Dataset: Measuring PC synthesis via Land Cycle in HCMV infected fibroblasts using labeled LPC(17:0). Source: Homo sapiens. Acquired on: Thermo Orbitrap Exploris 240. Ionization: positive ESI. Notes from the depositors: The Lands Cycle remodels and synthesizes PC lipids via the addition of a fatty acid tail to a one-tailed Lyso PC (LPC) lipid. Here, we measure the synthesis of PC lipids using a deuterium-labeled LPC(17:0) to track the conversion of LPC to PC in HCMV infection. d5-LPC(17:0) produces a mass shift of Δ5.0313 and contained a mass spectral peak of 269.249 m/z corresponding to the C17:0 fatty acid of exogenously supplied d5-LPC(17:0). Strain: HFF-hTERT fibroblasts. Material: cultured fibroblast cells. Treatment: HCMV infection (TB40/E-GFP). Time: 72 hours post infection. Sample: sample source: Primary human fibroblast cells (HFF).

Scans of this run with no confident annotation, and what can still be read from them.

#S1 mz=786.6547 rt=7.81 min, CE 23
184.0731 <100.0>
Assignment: Likely the lipid SM 40:2;O2 (C45H89N2O6P, [M+H]+). The selected precursor is its M+1 isotope peak. Estimated probability 0.89. The spectrum may be mixed.

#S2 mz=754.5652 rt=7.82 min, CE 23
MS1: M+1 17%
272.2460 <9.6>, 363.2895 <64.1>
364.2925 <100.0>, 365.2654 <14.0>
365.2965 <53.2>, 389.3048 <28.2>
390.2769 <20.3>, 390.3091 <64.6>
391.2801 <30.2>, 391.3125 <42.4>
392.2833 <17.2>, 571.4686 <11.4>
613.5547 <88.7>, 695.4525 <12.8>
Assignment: Best ion formula, uncertain: C43H79NO7P+. The selected precursor is its M+2 isotope peak. Estimated probability 0.80.

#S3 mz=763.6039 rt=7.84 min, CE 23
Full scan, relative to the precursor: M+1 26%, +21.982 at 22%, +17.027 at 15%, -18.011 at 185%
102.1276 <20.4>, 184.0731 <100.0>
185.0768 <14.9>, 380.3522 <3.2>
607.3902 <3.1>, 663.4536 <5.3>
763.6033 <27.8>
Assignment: Likely the lipid PC 34:0 (C42H84NO8P, [M+H]+). The selected precursor is its M+1 isotope peak. Estimated probability 0.87.
